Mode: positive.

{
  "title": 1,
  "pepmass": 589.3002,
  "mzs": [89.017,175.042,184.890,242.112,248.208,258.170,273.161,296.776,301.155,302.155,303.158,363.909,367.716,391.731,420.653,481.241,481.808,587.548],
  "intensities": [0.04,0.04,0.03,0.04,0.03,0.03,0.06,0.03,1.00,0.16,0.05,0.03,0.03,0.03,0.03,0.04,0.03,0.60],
  "annotation": ["","","","","","","","","C17H21N2O3+","","","","","","","","",""]
}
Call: C33H41N4O6+; most likely C33H40N4O6 as [M+H]+. No structure assigned. This scan alone may not settle the call. Confidence 0.72. Elutes at 8.9 min.
Ranked candidates for C33H40N4O6 [M+H]+: 0.18 CCC1=C(C)C(=Cc2[nH]c(Cc3[nH]c(C=C4NC(=O)C(CC)=C4C)c(C)c3CCC(=O)O)c(CCC(=O)O)c2C)NC1=O; 0.14 CCC1=C(C)C(=Cc2[nH]c(Cc3[nH]c(C=C4NC(=O)C(C)=C4CC)c(C)c3CCC(=O)O)c(CCC(=O)O)c2C)NC1=O; 0.05 CCC1=C(C)C(=O)N=C1Cc1[nH]c(Cc2[nH]c(CC3=NC(=O)C(C)=C3CC)c(C)c2CCC(=O)O)c(CCC(=O)O)c1C; 0.03 CCC1=C(C)C(=O)NC1=Cc1[nH]c(Cc2[nH]c(CC3=NC(=O)C(C)=C3CC)c(CCC(=O)O)c2C)c(C)c1CCC(=O)O; 0.60 none of these

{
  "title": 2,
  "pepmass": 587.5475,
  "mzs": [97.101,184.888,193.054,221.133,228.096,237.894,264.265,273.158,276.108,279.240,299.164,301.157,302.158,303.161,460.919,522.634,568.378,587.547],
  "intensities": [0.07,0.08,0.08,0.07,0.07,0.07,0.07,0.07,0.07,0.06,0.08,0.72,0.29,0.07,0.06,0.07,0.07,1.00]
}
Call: Best ion formula, uncertain: C36H72N2NaO2+. This ion alone may not settle the call. Elutes at 8.9 min.

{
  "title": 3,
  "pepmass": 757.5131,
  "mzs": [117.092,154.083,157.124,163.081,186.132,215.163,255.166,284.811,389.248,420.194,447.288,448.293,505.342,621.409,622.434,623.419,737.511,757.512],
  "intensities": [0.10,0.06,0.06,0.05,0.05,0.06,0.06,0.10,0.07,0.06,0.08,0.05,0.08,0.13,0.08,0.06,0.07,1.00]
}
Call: Best ion formula, uncertain: C43H75NaO7P+. This ion alone may not settle the call. Elutes at 9.0 min.

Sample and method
Species: Mus musculus
Mass spectrometer: impact
Health: healthy
Material: caecum tissue
Extract: methanol-water (1:1)
Method: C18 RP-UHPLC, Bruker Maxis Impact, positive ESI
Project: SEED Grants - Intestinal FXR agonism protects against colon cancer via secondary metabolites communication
Tags: SEED Grants, Mouse, GNPS, Metabolomics
